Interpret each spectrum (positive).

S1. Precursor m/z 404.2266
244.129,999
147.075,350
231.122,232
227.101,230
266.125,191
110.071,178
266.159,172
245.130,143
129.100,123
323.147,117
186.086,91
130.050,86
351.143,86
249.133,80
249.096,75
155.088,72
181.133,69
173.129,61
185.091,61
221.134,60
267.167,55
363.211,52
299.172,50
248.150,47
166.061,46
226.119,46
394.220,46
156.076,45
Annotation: Low-mass fragments fit 147.075 C5H11N2O3+, 130.050 C5H8NO3+. Eluted at 1.9 min.

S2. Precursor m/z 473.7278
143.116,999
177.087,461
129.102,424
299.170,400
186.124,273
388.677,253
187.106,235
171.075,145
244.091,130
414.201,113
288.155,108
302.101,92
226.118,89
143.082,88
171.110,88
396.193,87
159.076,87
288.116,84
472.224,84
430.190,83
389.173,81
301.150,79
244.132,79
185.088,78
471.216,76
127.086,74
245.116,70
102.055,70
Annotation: Low-mass fragments fit 171.075 C7H11N2O3+, 159.076 C6H11N2O3+, 102.055 C4H8NO2+. Eluted at 2.0 min.

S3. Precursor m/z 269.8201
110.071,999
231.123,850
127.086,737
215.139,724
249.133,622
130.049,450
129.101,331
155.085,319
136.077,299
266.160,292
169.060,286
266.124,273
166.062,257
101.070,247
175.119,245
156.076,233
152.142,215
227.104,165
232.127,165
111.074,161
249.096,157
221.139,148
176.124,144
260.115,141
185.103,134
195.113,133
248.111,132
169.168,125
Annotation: No annotation. Eluted at 2.0 min.

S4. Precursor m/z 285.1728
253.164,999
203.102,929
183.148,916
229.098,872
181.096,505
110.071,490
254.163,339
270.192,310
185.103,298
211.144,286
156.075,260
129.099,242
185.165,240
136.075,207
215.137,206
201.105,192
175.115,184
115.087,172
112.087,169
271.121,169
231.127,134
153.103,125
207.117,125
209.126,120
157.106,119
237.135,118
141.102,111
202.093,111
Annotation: Low-mass fragments fit 141.102 C7H13N2O+, 110.071 C5H8N3+. Commonly read as 110.071 (histidine immonium), though other structures fit. Eluted at 2.0 min.

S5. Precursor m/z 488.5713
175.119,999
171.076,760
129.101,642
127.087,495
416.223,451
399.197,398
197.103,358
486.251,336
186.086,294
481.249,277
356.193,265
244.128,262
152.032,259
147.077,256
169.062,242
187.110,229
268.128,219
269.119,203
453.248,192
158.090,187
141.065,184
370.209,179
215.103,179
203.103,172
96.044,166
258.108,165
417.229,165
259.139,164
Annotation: Low-mass fragments fit 141.065 C6H9N2O2+, 127.087 C6H11N2O+. Eluted at 2.1 min.

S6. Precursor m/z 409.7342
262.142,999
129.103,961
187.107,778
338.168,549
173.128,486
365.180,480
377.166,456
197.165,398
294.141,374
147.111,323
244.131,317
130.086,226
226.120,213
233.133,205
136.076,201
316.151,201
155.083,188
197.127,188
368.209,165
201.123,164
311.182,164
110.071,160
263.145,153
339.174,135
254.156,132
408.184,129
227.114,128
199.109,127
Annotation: Low-mass fragments fit 147.111 C6H15N2O2+, 136.076 C8H10NO+, 129.103 C6H13N2O+. Commonly read as 136.076 (tyrosine immonium), though other structures fit. Eluted at 2.1 min.

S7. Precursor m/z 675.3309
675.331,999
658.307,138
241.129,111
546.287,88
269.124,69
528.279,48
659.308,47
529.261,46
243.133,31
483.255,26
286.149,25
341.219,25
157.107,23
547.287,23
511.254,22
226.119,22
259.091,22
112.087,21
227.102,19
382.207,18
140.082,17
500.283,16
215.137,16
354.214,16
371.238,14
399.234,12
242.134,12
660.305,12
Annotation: Ion C27H47N8O12+, likely [M+H]+ of C27H46N8O12; structure open. Class: Polypeptides. Estimated probability 0.88. Eluted at 2.1 min.
Chance of each structure for C27H46N8O12 [M+H]+: CC(C)CC(NC(=O)C(CCC(=O)O)NC(=O)C(N)CCCN=C(N)N)C(=O)NC(CCC(=O)O)C(=O)NC(CCC(=O)O)C(=O)O, p=0.16; CCC(C)C(NC(=O)C(CCC(=O)O)NC(=O)C(N)CCCNC(=N)N)C(=O)NC(CCC(=O)O)C(=O)NC(CCC(=O)O)C(=O)O (in silico), p=0.05; not listed, p=0.79
Peak formulas, by exact mass: 112.087 C5H10N3+; 140.082 C6H10N3O+; 227.102 C10H15N2O4+; 241.129 C10H17N4O3+; 546.287 C22H40N7O9+; 675.331 C27H47N8O12+ precursor

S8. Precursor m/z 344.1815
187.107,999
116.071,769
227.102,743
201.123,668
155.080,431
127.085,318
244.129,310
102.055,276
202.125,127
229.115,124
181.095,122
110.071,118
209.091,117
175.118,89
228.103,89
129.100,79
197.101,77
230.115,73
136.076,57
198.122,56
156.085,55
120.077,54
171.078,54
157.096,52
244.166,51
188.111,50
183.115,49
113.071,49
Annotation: Ion formula probably C15H26N3O6+. Estimated probability 0.87. Eluted at 2.1 min.
Peak formulas, by exact mass: 102.055 C4H8NO2+; 110.071 C5H8N3+; 113.071 C5H9N2O+; 116.071 C5H10NO2+; 120.077 C3H10N3O2+; 127.085 C6H11N2O+; 155.080 C7H11N2O2+; 157.096 C7H13N2O2+; 183.115 C14H15+; 187.107 C8H15N2O3+; 197.101 C7H17O6+; 198.122 C9H16N3O2+; 201.123 C9H17N2O3+; 209.091 C10H13N2O3+; 227.102 C10H15N2O4+; 230.115 C14H16NO2+; 244.129 C10H18N3O4+

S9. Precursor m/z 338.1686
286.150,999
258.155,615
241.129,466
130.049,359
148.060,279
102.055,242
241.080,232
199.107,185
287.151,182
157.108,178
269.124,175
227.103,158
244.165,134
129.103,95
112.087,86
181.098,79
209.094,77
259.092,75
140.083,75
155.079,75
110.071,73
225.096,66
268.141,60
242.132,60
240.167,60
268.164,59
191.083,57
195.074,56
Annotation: Low-mass fragments fit 130.049 C5H8NO3+, 129.103 C6H13N2O+, 110.071 C5H8N3+, 102.055 C4H8NO2+. Eluted at 2.2 min.

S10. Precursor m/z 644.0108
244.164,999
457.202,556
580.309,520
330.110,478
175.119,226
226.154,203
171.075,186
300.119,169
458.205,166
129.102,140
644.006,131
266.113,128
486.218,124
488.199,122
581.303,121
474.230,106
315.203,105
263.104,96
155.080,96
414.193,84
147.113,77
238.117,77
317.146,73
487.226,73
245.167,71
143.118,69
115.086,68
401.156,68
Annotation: Low-mass fragments fit 143.118 C7H15N2O+, 129.102 C6H13N2O+, 115.086 C5H11N2O+. Eluted at 2.2 min.

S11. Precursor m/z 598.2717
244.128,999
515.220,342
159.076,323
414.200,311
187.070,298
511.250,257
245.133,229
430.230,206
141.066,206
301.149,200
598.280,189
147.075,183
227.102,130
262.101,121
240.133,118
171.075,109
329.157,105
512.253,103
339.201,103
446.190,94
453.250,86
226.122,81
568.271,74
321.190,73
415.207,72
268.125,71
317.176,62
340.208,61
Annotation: Low-mass fragments fit 171.075 C7H11N2O3+, 159.076 C6H11N2O3+. Eluted at 2.2 min.

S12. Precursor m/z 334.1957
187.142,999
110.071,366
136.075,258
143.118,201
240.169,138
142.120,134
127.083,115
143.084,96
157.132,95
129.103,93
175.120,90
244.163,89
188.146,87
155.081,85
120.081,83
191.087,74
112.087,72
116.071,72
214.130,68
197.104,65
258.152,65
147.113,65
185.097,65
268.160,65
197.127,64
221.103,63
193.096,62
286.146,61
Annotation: Ion C14H28N3O6+, likely [M+H]+ of C14H27N3O6; structure open. Estimated probability 0.89. Eluted at 2.2 min.
Peak formulas, by exact mass: 110.071 C5H8N3+; 112.087 C5H10N3+; 116.071 C5H10NO2+; 120.081 C8H10N+; 136.075 C8H10NO+; 143.084 C11H11+; 143.118 C7H15N2O+; 147.113 C6H15N2O2+; 155.081 C7H11N2O2+; 187.142 C9H19N2O2+; 197.127 C10H17N2O2+; 240.169 C12H22N3O2+ (C2H6O4 lost)

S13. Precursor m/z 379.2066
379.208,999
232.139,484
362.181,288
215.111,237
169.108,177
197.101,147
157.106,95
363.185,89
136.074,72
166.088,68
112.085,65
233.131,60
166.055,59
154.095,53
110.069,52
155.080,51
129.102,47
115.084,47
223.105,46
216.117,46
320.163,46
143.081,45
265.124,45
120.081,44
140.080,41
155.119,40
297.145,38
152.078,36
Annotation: Tentatively Arg-Gly-Phe, NC(N)=NCCCC(N)C(=O)NCC(=O)NC(Cc1ccccc1)C(=O)O or a related isomer (C17H26N6O4, [M+H]+). A better scan would help confirm this. Estimated probability 0.50. Eluted at 2.2 min.
Chance of each structure for C17H26N6O4 [M+H]+: Arg-Gly-Phe, NC(N)=NCCCC(N)C(=O)NCC(=O)NC(Cc1ccccc1)C(=O)O, p=0.50; not listed, p=0.50
Peak formulas, by exact mass: 120.081 C8H10N+; 129.102 C6H13N2O+; 136.074 C6H8N4+•; 140.080 C6H10N3O+; 143.081 C6H11N2O2+; 155.080 C7H11N2O2+; 169.108 C7H13N4O+; 232.139 C8H18N5O3+; 297.145 C15H17N6O+ (C2H10O3 lost); 362.181 C17H24N5O4+ (NH3 lost); 379.208 C17H27N6O4+ precursor

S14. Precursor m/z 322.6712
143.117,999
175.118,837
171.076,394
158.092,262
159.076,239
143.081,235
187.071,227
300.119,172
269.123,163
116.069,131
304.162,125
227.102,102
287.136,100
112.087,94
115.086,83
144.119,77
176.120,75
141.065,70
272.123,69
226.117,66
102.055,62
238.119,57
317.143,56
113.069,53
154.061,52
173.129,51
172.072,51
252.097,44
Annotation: Low-mass fragments fit 116.069 C5H10NO2+, 115.086 C5H11N2O+, 102.055 C4H8NO2+. Eluted at 2.3 min.

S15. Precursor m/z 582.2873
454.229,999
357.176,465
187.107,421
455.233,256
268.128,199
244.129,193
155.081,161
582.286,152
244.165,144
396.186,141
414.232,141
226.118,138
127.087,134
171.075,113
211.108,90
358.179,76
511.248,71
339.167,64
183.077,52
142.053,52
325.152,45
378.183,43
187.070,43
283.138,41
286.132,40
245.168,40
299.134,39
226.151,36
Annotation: Ion C25H40N7O9+, likely [M+H]+ of C25H39N7O9; structure open. Estimated probability 0.75. Eluted at 2.4 min.
Chance of each structure for C25H39N7O9 [M+H]+: CC(N)C(=O)NCC(=O)N1CCCC1C(=O)N1CC(O)CC1C(=O)NCC(=O)N1CCCC1C(=O)NC(C)C(=O)O (in silico), p=0.16; not listed, p=0.84
Peak formulas, by exact mass: 127.087 C6H11N2O+; 155.081 C7H11N2O2+; 171.075 C7H11N2O3+; 187.070 C7H11N2O4+; 187.107 C8H15N2O3+; 211.108 C10H15N2O3+; 226.118 C10H16N3O3+; 244.165 C11H22N3O3+; 286.132 C19H16N3+; 357.176 C15H25N4O6+; 396.186 C17H26N5O6+; 454.229 C20H32N5O7+; 511.248 C22H35N6O8+ (C3H5NO lost); 582.286 C25H40N7O9+ precursor

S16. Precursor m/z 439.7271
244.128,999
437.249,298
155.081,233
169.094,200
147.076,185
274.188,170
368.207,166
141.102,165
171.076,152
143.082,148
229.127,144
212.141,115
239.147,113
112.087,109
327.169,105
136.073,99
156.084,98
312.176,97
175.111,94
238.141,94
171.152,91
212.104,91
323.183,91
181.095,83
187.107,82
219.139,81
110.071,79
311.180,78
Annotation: Low-mass fragments fit 147.076 C5H11N2O3+. Eluted at 2.4 min.

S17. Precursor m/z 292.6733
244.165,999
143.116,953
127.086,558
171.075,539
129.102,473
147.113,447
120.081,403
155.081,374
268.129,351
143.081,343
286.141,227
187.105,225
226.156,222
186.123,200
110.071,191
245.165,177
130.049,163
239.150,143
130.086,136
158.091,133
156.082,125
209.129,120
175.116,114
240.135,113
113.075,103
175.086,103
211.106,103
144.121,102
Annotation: Unknown. Eluted at 2.4 min.

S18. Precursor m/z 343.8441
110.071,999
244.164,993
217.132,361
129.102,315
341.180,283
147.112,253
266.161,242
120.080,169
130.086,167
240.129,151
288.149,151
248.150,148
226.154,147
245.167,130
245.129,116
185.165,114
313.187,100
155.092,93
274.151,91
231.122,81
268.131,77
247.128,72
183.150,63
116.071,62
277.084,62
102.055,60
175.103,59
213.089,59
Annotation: Low-mass fragments fit 120.080 C8H10N+, 116.071 C5H10NO2+, 102.055 C4H8NO2+. Commonly read as 120.080 (phenylalanine immonium), though other structures fit. Eluted at 2.4 min.

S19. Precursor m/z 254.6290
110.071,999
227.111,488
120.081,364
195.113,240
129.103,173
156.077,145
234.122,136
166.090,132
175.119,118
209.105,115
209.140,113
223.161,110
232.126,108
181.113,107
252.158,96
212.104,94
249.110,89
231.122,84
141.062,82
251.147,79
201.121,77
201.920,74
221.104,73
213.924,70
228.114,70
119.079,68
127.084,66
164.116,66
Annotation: No annotation. Eluted at 2.5 min.

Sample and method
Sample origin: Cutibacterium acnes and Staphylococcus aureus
Mass spectrometer: maXis
Preparation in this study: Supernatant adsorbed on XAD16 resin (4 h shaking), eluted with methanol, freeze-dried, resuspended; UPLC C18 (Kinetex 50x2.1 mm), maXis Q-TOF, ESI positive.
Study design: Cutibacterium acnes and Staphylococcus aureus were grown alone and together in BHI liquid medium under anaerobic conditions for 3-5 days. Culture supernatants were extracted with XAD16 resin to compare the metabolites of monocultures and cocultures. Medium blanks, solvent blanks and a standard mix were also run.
Material: culture supernatant XAD16 extract
Method: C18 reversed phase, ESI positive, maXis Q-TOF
Treatment: coculture
Medium: BHI liquid medium
Strain: KPA171202 and JE2
Setting: anaerobic culture
Data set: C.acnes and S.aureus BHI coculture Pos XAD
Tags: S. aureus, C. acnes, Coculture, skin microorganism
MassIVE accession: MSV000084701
